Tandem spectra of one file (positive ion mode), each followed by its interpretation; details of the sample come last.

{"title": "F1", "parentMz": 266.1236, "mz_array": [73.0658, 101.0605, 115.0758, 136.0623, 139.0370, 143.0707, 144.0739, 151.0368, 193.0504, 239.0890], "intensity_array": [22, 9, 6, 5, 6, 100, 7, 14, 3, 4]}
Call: By mass alone: 115.0758 C6H11O2+, 101.0605 C5H9O2+. Ranked ion formulas (unconfirmed): C10H20NO7+ 0.24. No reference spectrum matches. Elutes at 4.9 min.

{"title": "F2", "parentMz": 353.1234, "mz_array": [57.0346, 69.0709, 70.0661, 70.0743, 73.0658, 87.0813, 93.0556, 101.0241, 101.0605, 107.0498, 115.0758, 116.0791, 117.0549, 120.0811, 121.0653, 123.0482, 129.0551, 129.0917, 135.0445, 136.0759, 143.0706, 144.0818, 145.0498, 151.0393, 153.0185, 157.0861, 175.0604, 179.0342, 183.0914, 203.1175, 239.0522, 280.1448, 308.1385, 308.8998, 309.0988, 336.1340], "intensity_array": [3, 100, 5, 6, 22, 8, 6, 4, 32, 11, 98, 8, 8, 5, 4, 5, 5, 3, 13, 4, 38, 17, 5, 5, 11, 6, 31, 17, 6, 11, 3, 3, 7, 4, 5, 4], "label": ["", "C5H9+", "", "", "C4H9O+", "C5H11O+", "C3H9O3+", "C4H5O3+", "C5H9O2+", "C7H7O+", "C6H11O2+", "", "C5H9O3+", "", "", "", "C6H9O3+", "", "C8H7O2+", "", "", "", "C6H9O4+", "C8H7O3+", "C7H5O4+", "C8H13O3+", "C7H11O5+", "C9H7O4+", "", "", "", "", "", "", "C15H17O7+ (C2H4O lost)", ""]}
Call: Tentative composition C17H21O8+. Confidence 0.56. Elutes at 4.8 min.

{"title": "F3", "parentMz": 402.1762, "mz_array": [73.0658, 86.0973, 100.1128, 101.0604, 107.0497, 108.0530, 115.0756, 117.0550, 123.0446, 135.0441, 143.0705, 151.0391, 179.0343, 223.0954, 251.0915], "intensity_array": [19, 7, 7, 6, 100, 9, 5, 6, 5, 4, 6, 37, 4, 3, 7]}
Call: Ranked ion formulas (unconfirmed): C18H28NO9+ 0.75. Assuming C18H28NO9+: fragments: 251.0915 C13H15O5+, 151.0391 C8H7O3+, 123.0446 C7H7O2+, 117.0550 C5H9O3+, 115.0756 C6H11O2+, 107.0497 C7H7O+, 101.0604 C5H9O2+, 73.0658 C4H9O+. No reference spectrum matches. Elutes at 4.8 min.

{"title": "F4", "parentMz": 306.1550, "mz_array": [55.0553, 73.0658, 83.0500, 101.0605, 102.0637, 111.0445, 115.0758, 129.0551, 130.0586, 137.0964, 143.0706, 144.0740, 165.0911, 166.0945, 171.0653, 189.0759, 271.1179], "intensity_array": [3, 20, 26, 100, 7, 14, 5, 58, 4, 6, 85, 8, 26, 4, 26, 4, 5], "label": ["", "C4H9O+", "C5H7O+", "C5H9O2+", "", "C6H7O2+", "C6H11O2+", "C6H9O3+", "", "C9H13O+", "", "", "C10H13O2+", "", "C8H11O4+", "C8H13O5+", "C13H19O6+ (H2O + NH3 lost)"]}
Call: Tentative composition C13H24NO7+. Confidence 0.59. Elutes at 4.9 min.

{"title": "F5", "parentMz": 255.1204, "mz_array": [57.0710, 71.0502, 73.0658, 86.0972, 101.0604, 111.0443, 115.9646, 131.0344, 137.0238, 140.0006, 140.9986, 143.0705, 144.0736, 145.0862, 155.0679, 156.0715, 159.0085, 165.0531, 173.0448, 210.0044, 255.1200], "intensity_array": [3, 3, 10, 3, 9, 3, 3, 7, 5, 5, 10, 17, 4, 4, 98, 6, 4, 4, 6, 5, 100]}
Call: By mass alone: 131.0344 C5H7O4+, 101.0604 C5H9O2+. Formula: undetermined. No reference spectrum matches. Elutes at 4.8 min.

{"title": "F6", "parentMz": 294.1547, "mz_array": [69.0708, 71.0502, 71.0865, 72.0818, 73.0658, 95.0863, 99.0449, 100.0765, 101.0604, 107.0498, 107.0860, 109.1017, 115.0757, 117.0551, 120.0812, 121.0288, 121.0655, 121.0843, 121.1016, 135.1173, 143.0706, 143.1069, 144.0739, 145.0499, 149.1325, 155.0680, 159.0654, 166.0864, 171.1017, 172.0965, 173.0449, 173.0810, 220.0610, 243.1227, 255.1203, 292.2019], "intensity_array": [9, 10, 13, 13, 40, 34, 10, 11, 39, 19, 10, 47, 36, 12, 82, 22, 10, 9, 16, 13, 100, 20, 10, 12, 18, 17, 22, 42, 16, 18, 11, 10, 9, 47, 48, 15], "label": ["C5H9+", "C4H7O+", "C5H11+", "C4H10N+", "C4H9O+", "C7H11+", "C5H7O2+", "C5H10NO+", "C5H9O2+", "C7H7O+", "C8H11+", "C8H13+", "C6H11O2+", "C5H9O3+", "C8H10N+", "C7H5O2+", "C8H9O+", "", "C9H13+", "C10H15+", "", "C8H15O2+", "", "C6H9O4+", "C11H17+", "", "C7H11O4+", "C9H12NO2+", "C9H15O3+", "C8H14NO3+", "", "C8H13O4+", "", "", "", ""]}
Call: Tentative composition C12H24NO7+. Confidence 0.58. Elutes at 4.8 min.

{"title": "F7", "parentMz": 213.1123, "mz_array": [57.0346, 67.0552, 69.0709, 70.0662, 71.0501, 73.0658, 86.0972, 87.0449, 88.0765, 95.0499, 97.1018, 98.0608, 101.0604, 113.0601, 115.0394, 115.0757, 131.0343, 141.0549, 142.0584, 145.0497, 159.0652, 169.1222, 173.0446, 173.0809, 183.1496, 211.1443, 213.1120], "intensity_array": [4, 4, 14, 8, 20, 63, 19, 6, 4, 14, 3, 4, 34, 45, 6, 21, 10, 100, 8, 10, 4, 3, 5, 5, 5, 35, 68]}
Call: Mass differences fit C5H8 to 145.0497. By mass alone: 141.0549 C7H9O3+, 115.0757 C6H11O2+, 115.0394 C5H7O3+, 113.0601 C6H9O2+, 101.0604 C5H9O2+, 95.0499 C6H7O+, 87.0449 C4H7O2+. Formula: undetermined. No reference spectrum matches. Elutes at 4.9 min.

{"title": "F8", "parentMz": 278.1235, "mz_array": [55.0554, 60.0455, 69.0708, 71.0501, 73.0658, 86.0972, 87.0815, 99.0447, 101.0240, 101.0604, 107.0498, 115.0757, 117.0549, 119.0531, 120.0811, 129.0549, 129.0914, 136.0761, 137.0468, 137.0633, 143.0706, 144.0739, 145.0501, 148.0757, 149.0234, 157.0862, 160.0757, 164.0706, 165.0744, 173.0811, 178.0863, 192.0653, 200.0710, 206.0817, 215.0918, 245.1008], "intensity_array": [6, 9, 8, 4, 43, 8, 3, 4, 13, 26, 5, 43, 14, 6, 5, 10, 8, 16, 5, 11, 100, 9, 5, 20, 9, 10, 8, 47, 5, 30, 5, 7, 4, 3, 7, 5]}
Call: Ranked ion formulas (unconfirmed): C11H20NO7+ 0.68. The first would be C11H19NO7 as [M+H]+. Assuming C11H20NO7+: fragments: 215.0918 C10H15O5+, 192.0653 C10H10NO3+, 178.0863 C10H12NO2+, 173.0811 C8H13O4+, 164.0706 C9H10NO2+, 160.0757 C10H10NO+, 157.0862 C8H13O3+, 149.0234 C8H5O3+, 148.0757 C9H10NO+, 145.0501 C6H9O4+, 136.0761 C8H10NO+, 129.0914 C7H13O2+, 129.0549 C6H9O3+, 120.0811 C8H10N+, 117.0549 C5H9O3+, 115.0757 C6H11O2+, 107.0498 C7H7O+, 101.0604 C5H9O2+, 101.0240 C4H5O3+, 86.0972 C5H12N+, 73.0658 C4H9O+, 71.0501 C4H7O+, 69.0708 C5H9+, 60.0455 C2H6NO+, 55.0554 C4H7+. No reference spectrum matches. Elutes at 4.8 min.

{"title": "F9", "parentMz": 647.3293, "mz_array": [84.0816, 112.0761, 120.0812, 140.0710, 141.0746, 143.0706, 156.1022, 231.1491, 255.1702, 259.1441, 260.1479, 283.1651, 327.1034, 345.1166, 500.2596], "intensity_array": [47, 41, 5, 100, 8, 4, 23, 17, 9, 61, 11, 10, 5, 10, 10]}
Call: By mass alone: 156.1022 C8H14NO2+, 140.0710 C7H10NO2+, 120.0812 C8H10N+, 112.0761 C6H10NO+, 84.0816 C5H10N+. Often a marker: 84.0816 (lysine or pipecolate immonium); isomers are possible. Ranked ion formulas (unconfirmed): C35H48N2NaO8+ 0.08. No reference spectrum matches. Elutes at 4.9 min.

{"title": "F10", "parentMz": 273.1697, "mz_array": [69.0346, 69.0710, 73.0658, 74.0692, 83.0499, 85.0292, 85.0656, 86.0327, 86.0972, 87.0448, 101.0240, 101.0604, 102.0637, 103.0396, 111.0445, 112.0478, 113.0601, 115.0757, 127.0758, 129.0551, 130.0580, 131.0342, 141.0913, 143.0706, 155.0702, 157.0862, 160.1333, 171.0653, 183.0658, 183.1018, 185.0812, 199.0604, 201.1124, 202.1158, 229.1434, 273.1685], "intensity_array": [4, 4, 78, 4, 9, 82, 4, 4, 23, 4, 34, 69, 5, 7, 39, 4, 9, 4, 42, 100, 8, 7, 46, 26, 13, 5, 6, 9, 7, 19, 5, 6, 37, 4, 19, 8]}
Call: By mass alone: 141.0913 C8H13O2+, 129.0551 C6H9O3+, 127.0758 C7H11O2+, 113.0601 C6H9O2+, 111.0445 C6H7O2+, 103.0396 C4H7O3+, 101.0604 C5H9O2+, 101.0240 C4H5O3+, 86.0972 C5H12N+, 85.0292 C4H5O2+, 83.0499 C5H7O+. Often a marker: 86.0972 (leucine or isoleucine immonium); isomers are possible. Formula: undetermined. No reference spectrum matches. Elutes at 4.8 min.

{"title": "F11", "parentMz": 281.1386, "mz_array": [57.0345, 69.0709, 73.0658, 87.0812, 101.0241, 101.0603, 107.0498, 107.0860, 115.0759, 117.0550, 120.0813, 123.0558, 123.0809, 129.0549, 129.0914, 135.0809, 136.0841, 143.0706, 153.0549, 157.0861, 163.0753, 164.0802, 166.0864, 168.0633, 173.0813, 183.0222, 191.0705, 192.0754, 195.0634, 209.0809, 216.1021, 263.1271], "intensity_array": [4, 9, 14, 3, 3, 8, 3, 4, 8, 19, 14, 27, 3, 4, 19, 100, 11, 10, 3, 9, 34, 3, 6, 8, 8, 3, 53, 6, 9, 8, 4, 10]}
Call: Mass differences fit C6H10O4 to 135.0809. Ranked ion formulas (unconfirmed): C15H21O5+ 0.77. The first would be C15H20O5 as [M+H]+. Assuming C15H21O5+: fragment formulas: 209.0809 C11H13O4+, 191.0705 C11H11O3+, 173.0813 C8H13O4+, 163.0753 C10H11O2+, 157.0861 C8H13O3+, 135.0809 C9H11O+, 129.0914 C7H13O2+, 117.0550 C5H9O3+, 115.0759 C6H11O2+, 107.0860 C8H11+, 101.0603 C5H9O2+, 73.0658 C4H9O+, 69.0709 C5H9+, 57.0345 C3H5O+. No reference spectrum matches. Elutes at 4.9 min.

{"title": "F12", "parentMz": 334.1861, "mz_array": [55.0553, 57.0345, 69.0708, 71.0501, 73.0658, 88.0402, 97.1018, 101.0604, 103.0397, 111.0445, 113.0604, 115.0759, 116.0712, 117.0551, 120.0811, 129.0552, 129.0914, 131.0708, 139.0377, 143.0706, 144.0739, 145.0500, 145.0862, 146.0273, 157.0860, 171.0653, 173.0449, 173.0812, 187.0612, 190.1588, 199.0971, 213.0764, 220.0612, 269.1538, 287.1649, 301.1288], "intensity_array": [6, 6, 9, 6, 37, 11, 7, 36, 9, 13, 17, 26, 7, 12, 14, 36, 7, 6, 6, 100, 5, 6, 10, 8, 9, 7, 5, 18, 7, 7, 9, 7, 7, 6, 7, 6], "label": ["C4H7+", "C3H5O+", "C5H9+", "C4H7O+", "C4H9O+", "", "C7H13+", "C5H9O2+", "C4H7O3+", "C6H7O2+", "C6H9O2+", "C6H11O2+", "", "C5H9O3+", "", "C6H9O3+", "C7H13O2+", "C6H11O3+", "", "", "", "C6H9O4+", "C7H13O3+", "", "C8H13O3+", "C8H11O4+", "C7H9O5+", "C8H13O4+", "C8H11O5+", "C13H20N+", "C10H15O4+", "", "", "", "", ""]}
Call: Tentative composition C15H28NO7+. Confidence 0.64. Elutes at 4.9 min.

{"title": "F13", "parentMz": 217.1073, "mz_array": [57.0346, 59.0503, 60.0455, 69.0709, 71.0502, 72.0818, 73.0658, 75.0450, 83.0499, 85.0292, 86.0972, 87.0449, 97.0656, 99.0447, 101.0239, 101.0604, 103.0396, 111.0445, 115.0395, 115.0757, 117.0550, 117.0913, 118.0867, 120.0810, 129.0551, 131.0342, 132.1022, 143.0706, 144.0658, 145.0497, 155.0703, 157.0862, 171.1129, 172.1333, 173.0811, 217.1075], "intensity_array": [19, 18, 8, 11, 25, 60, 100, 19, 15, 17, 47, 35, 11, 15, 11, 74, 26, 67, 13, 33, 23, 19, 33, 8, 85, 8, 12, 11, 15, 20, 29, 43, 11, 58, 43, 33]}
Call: Mass differences fit C2H4O2 to 157.0862, C6H10O4 to 71.0502. By mass alone: 144.0658 C6H10NO3+, 129.0551 C6H9O3+, 120.0810 C8H10N+, 117.0913 C6H13O2+, 117.0550 C5H9O3+, 115.0757 C6H11O2+, 115.0395 C5H7O3+, 111.0445 C6H7O2+, 103.0396 C4H7O3+, 101.0604 C5H9O2+, 101.0239 C4H5O3+, 99.0447 C5H7O2+, 97.0656 C6H9O+, 87.0449 C4H7O2+, 86.0972 C5H12N+, 85.0292 C4H5O2+, 83.0499 C5H7O+, 75.0450 C3H7O2+. Often a marker: 86.0972 (leucine or isoleucine immonium); isomers are possible. Formula: undetermined. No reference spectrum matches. Elutes at 4.9 min.

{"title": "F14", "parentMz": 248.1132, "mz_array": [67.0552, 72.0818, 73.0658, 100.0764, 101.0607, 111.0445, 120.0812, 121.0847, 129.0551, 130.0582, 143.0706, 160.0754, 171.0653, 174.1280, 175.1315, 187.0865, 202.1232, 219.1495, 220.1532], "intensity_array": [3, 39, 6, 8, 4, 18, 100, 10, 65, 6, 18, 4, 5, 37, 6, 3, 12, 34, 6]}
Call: Mass differences fit C6H8O6 to 72.0818. By mass alone: 129.0551 C6H9O3+, 111.0445 C6H7O2+, 100.0764 C5H10NO+. Formula: undetermined. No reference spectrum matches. Elutes at 4.9 min.

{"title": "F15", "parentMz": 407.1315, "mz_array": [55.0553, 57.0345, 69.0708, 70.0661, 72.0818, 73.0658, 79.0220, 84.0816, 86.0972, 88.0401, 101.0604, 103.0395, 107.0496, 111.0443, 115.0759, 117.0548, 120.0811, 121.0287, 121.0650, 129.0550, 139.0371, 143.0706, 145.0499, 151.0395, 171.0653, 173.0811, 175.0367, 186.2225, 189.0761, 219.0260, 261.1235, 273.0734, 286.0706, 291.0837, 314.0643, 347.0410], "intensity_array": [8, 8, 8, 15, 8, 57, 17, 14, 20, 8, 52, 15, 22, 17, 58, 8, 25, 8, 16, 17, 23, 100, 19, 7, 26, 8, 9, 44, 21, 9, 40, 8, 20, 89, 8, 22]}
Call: By mass alone: 129.0550 C6H9O3+, 121.0650 C8H9O+, 120.0811 C8H10N+, 117.0548 C5H9O3+, 115.0759 C6H11O2+, 111.0443 C6H7O2+, 107.0496 C7H7O+, 103.0395 C4H7O3+, 101.0604 C5H9O2+, 88.0401 C3H6NO2+, 86.0972 C5H12N+, 84.0816 C5H10N+, 69.0708 C5H9+. Often a marker: 120.0811 (phenylalanine immonium), 86.0972 (leucine or isoleucine immonium); isomers are possible. Formula: undetermined. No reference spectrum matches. Elutes at 4.9 min.

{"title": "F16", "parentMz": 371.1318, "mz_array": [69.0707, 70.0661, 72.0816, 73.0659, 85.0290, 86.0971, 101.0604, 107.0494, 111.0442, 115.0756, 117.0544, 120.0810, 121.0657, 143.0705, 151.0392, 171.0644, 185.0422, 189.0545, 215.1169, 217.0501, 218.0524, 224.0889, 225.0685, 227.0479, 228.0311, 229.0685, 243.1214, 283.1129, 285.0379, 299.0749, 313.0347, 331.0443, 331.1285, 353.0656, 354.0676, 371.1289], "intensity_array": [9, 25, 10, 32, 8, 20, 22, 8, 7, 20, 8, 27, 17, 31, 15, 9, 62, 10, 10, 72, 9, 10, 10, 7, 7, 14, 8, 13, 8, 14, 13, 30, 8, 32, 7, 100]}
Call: By mass alone: 121.0657 C8H9O+, 120.0810 C8H10N+, 117.0544 C5H9O3+, 115.0756 C6H11O2+, 111.0442 C6H7O2+, 107.0494 C7H7O+, 101.0604 C5H9O2+, 86.0971 C5H12N+, 85.0290 C4H5O2+, 72.0816 C4H10N+, 69.0707 C5H9+. Often a marker: 120.0810 (phenylalanine immonium), 86.0971 (leucine or isoleucine immonium); isomers are possible. Formula: undetermined. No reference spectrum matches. Elutes at 4.8 min.

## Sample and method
Sample origin: Fusarium fujikuroi
Acquired on: Q Exactive
Medium: high-nitrogen ICI medium (60 mM NH4NO3)
Treatment: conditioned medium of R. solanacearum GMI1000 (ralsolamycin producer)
Material: culture extract
Dataset: Fusarium
Keywords: Co-Culture 10% ICI 100% ICI
Repository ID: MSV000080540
